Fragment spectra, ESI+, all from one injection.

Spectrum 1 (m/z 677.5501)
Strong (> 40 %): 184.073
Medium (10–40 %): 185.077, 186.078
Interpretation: Likely inorganic or metal-containing ion. This scan alone may not settle the call. Confidence 0.77. Elutes at 2523 s.

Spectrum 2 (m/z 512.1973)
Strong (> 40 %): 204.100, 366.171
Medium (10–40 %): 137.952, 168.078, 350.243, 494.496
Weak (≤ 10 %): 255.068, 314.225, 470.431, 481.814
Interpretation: Ion formula C20H34NO14+; adduct and structure open. This scan alone may not settle the call. Elutes at 2618 s.

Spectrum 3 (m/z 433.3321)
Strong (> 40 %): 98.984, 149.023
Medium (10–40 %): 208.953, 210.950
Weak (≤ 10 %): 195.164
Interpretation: Tentative composition C27H45O4+. Some main peaks are unassigned, so the spectrum may be mixed. Elutes at 2442 s.

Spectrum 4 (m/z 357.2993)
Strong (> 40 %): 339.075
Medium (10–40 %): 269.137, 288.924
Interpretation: Ion formula C21H41O4+; adduct and structure open. This scan alone may not settle the call. Elutes at 2628 s.

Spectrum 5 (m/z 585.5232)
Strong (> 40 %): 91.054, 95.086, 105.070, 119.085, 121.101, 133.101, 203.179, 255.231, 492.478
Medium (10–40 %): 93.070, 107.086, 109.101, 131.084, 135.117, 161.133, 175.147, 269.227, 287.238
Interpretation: Likely formula C39H68O3 ([M+H]+, ion C39H69O3+). Confidence 0.72. Elutes at 2596 s.
Peak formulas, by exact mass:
m/z 287.238 C20H31O+
m/z 269.227 C20H29+
m/z 255.231 C16H31O2+
m/z 203.179 C15H23+
m/z 161.133 C12H17+
m/z 135.117 C10H15+
m/z 133.101 C10H13+
m/z 121.101 C9H13+
m/z 119.085 C9H11+
m/z 109.101 C8H13+
m/z 107.086 C8H11+
m/z 105.070 C8H9+
m/z 95.086 C7H11+
m/z 93.070 C7H9+
m/z 91.054 C7H7+
Ranked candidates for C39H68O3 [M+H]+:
nonadecanoyl (5Z,8Z,11Z,14Z)-icosa-5,8,11,14-tetraenoate, CCCCCC=CCC=CCC=CCC=CCCCC(=O)OC(=O)CCCCCCCCCCCCCCCCCC 23%
CCCCCC=CCC=CCC=CCC=CCCCC(=O)OCC(=O)CCCCCCCCCCCCCCCCC (in silico) 3%
other 74%

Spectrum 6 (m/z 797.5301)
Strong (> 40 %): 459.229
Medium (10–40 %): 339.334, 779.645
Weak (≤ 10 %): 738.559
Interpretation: Tentative composition C42H79NaO10P+. Another ion of the same compound would help confirm this. Elutes at 2588 s.

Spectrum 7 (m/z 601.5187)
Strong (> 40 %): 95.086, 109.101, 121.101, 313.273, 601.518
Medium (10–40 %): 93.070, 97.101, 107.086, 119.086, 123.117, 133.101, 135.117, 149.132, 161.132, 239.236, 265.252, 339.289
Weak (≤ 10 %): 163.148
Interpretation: Tentative composition C39H69O4+. Elutes at 2600 s.
Peak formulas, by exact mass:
m/z 601.518 C39H69O4+ precursor
m/z 339.289 C21H39O3+
m/z 313.273 C19H37O3+
m/z 265.252 C18H33O+
m/z 239.236 C16H31O+
m/z 163.148 C12H19+
m/z 161.132 C12H17+
m/z 149.132 C11H17+
m/z 135.117 C10H15+
m/z 133.101 C10H13+
m/z 123.117 C9H15+
m/z 121.101 C9H13+
m/z 119.086 C9H11+
m/z 109.101 C8H13+
m/z 107.086 C8H11+
m/z 97.101 C7H13+
m/z 95.086 C7H11+
m/z 93.070 C7H9+

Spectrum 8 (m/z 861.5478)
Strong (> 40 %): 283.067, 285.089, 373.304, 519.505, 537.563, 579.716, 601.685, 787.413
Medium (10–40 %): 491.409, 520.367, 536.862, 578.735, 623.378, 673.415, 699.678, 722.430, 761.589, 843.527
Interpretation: Tentative composition C45H82O13P+. Another ion of the same compound would help confirm this. Elutes at 2674 s.

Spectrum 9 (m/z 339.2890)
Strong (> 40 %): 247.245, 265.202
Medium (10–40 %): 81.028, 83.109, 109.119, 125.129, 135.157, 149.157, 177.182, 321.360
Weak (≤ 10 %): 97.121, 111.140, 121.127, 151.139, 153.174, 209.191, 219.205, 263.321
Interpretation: Ion formula C21H39O3+; adduct and structure open. This scan alone may not settle the call. Elutes at 2529 s.

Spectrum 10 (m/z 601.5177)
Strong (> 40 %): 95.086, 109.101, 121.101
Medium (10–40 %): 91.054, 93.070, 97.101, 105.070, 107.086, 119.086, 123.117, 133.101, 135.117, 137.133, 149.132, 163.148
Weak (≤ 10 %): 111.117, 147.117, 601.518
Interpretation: Likely formula C39H70O5 ([M+H-H2O]+, ion C39H69O4+). Confidence 0.83. Elutes at 2419 s.
Peak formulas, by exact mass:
m/z 601.518 C39H69O4+ precursor
m/z 163.148 C12H19+
m/z 149.132 C11H17+
m/z 147.117 C11H15+
m/z 137.133 C10H17+
m/z 135.117 C10H15+
m/z 133.101 C10H13+
m/z 123.117 C9H15+
m/z 121.101 C9H13+
m/z 119.086 C9H11+
m/z 111.117 C8H15+
m/z 109.101 C8H13+
m/z 107.086 C8H11+
m/z 105.070 C8H9+
m/z 97.101 C7H13+
m/z 95.086 C7H11+
m/z 93.070 C7H9+
m/z 91.054 C7H7+

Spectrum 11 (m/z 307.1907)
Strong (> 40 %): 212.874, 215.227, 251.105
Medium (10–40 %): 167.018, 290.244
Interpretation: Ion formula C18H27O4+; adduct and structure open. This scan alone may not settle the call. Elutes at 2429 s.

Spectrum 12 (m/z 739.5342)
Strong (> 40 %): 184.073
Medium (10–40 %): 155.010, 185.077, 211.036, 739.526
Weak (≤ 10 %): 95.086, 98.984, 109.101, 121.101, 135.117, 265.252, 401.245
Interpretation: Formula candidates: C39H77N2NaO7P+ 0.10. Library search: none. Elutes at 2635 s.

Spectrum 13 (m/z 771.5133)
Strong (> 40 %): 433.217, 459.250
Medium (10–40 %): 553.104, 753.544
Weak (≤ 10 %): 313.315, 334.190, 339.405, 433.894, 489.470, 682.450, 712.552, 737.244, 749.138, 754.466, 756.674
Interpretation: Tentative composition C40H77NaO10P+. This scan alone may not settle the call. Elutes at 2531 s.

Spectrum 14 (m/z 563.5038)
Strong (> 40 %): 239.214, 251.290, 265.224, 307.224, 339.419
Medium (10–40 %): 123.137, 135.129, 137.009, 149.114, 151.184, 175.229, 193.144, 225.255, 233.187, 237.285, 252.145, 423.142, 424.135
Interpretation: Ion formula C36H67O4+; adduct and structure open. This scan alone may not settle the call. Elutes at 2487 s.

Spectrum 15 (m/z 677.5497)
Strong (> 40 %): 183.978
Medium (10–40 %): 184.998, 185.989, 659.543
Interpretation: Tentative composition C37H76N2O6P+. The selected precursor is its M+2 isotope peak. Elutes at 2465 s.

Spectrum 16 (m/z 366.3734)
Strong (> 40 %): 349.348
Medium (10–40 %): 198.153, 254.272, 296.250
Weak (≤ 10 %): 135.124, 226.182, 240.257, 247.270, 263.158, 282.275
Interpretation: Ion formula C24H48NO+; adduct and structure open. Elutes at 2592 s.

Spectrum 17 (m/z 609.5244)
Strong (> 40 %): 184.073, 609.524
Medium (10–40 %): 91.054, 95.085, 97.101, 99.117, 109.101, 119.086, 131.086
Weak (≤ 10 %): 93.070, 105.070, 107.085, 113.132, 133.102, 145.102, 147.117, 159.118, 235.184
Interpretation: Fragments with one fitting formula: 147.117 C11H15+, 145.102 C11H13+, 133.102 C10H13+, 119.086 C9H11+, 113.132 C8H17+, 109.101 C8H13+, 107.085 C8H11+, 105.070 C8H9+, 99.117 C7H15+, 97.101 C7H13+, 95.085 C7H11+, 93.070 C7H9+, 91.054 C7H7+. Often a marker: 91.054 (benzyl or tropylium); isomers are possible. Formula: undetermined. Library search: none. Elutes at 2518 s.

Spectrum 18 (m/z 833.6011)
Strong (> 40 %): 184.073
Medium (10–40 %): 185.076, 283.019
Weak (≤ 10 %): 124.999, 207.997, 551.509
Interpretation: Tentative composition C44H86N2O10P+. Another ion of the same compound would help confirm this. Confidence 0.53. Elutes at 2614 s.
Peak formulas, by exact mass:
m/z 184.073 C5H15NO4P+

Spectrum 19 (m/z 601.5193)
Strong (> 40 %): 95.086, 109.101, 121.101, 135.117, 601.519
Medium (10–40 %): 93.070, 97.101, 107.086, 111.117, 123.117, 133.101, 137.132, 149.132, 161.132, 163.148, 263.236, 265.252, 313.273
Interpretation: Likely formula C39H70O5 ([M+H-H2O]+, ion C39H69O4+). Confidence 0.82. Elutes at 2662 s.
Peak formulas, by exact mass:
m/z 601.519 C39H69O4+ precursor
m/z 313.273 C19H37O3+
m/z 265.252 C18H33O+
m/z 263.236 C18H31O+
m/z 163.148 C12H19+
m/z 161.132 C12H17+
m/z 149.132 C11H17+
m/z 137.132 C10H17+
m/z 135.117 C10H15+
m/z 133.101 C10H13+
m/z 123.117 C9H15+
m/z 121.101 C9H13+
m/z 111.117 C8H15+
m/z 109.101 C8H13+
m/z 107.086 C8H11+
m/z 97.101 C7H13+
m/z 95.086 C7H11+
m/z 93.070 C7H9+

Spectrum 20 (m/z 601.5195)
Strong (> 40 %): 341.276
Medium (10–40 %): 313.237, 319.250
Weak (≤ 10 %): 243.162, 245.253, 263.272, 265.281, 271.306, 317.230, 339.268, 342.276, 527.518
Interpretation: Tentative composition C39H69O4+. Some main peaks are unassigned, so the spectrum may be mixed. Elutes at 2724 s.

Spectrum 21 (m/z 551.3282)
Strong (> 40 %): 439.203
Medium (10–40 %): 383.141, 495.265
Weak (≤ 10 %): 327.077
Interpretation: Tentatively bis(2,4-ditert-butylphenyl) phenyl phosphate, CC(C)(C)c1ccc(OP(=O)(Oc2ccccc2)Oc2ccc(C(C)(C)C)cc2C(C)(C)C)c(C(C)(C)C)c1 (C34H47O4P, [M+H]+). Class: Organic phosphoric acids and derivatives. Confidence 0.55. Elutes at 2580 s.
Peak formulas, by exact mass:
m/z 495.265 C30H40O4P+ (loss of C4H8)
m/z 439.203 C26H32O4P+
m/z 383.141 C22H24O4P+
Ranked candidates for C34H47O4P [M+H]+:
bis(2,4-ditert-butylphenyl) phenyl phosphate, CC(C)(C)c1ccc(OP(=O)(Oc2ccccc2)Oc2ccc(C(C)(C)C)cc2C(C)(C)C)c(C(C)(C)C)c1 55%
other 45%

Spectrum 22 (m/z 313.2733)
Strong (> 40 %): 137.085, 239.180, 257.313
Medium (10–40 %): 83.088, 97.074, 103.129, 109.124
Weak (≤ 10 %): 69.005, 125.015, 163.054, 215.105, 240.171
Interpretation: Ion formula C19H37O3+; adduct and structure open. This scan alone may not settle the call. Some main peaks are unassigned, so the spectrum may be mixed. Elutes at 2530 s.

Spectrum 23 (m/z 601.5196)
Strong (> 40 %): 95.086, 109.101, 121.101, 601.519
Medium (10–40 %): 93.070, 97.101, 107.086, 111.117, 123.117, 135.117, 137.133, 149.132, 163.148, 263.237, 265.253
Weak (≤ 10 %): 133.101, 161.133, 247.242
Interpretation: Likely formula C39H70O5 ([M+H-H2O]+, ion C39H69O4+). Confidence 0.84. Elutes at 2478 s.
Peak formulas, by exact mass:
m/z 601.519 C39H69O4+ precursor
m/z 265.253 C18H33O+
m/z 263.237 C18H31O+
m/z 247.242 C18H31+
m/z 163.148 C12H19+
m/z 161.133 C12H17+
m/z 149.132 C11H17+
m/z 137.133 C10H17+
m/z 135.117 C10H15+
m/z 133.101 C10H13+
m/z 123.117 C9H15+
m/z 121.101 C9H13+
m/z 111.117 C8H15+
m/z 109.101 C8H13+
m/z 107.086 C8H11+
m/z 97.101 C7H13+
m/z 95.086 C7H11+
m/z 93.070 C7H9+

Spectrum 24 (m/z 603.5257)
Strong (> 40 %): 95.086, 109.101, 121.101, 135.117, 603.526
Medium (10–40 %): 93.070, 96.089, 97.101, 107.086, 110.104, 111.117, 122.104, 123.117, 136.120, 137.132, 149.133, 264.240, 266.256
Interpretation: Fragments with one fitting formula: 149.133 C11H17+, 137.132 C10H17+, 135.117 C10H15+, 123.117 C9H15+, 121.101 C9H13+, 111.117 C8H15+, 109.101 C8H13+, 107.086 C8H11+, 97.101 C7H13+, 95.086 C7H11+, 93.070 C7H9+. Formula: undetermined. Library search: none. Elutes at 2464 s.

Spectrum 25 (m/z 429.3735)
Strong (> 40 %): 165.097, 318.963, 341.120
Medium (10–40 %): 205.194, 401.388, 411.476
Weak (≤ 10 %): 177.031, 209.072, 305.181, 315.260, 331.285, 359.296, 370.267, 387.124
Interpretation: Ion formula C29H49O2+; adduct and structure open. This scan alone may not settle the call. Some main peaks are unassigned, so the spectrum may be mixed. Elutes at 2567 s.

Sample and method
Sample origin: Homo sapiens
MS platform: LTQ Orbitrap Velos
Time: 24 h
Extract: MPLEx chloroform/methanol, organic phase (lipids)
Strain: Calu-3
Material: cultured lung cells, lipid extract
Treatment: mock infection
Method: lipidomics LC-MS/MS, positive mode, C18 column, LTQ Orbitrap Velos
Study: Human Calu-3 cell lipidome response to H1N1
Tags: omics, lipidomics, H7N9
Accession: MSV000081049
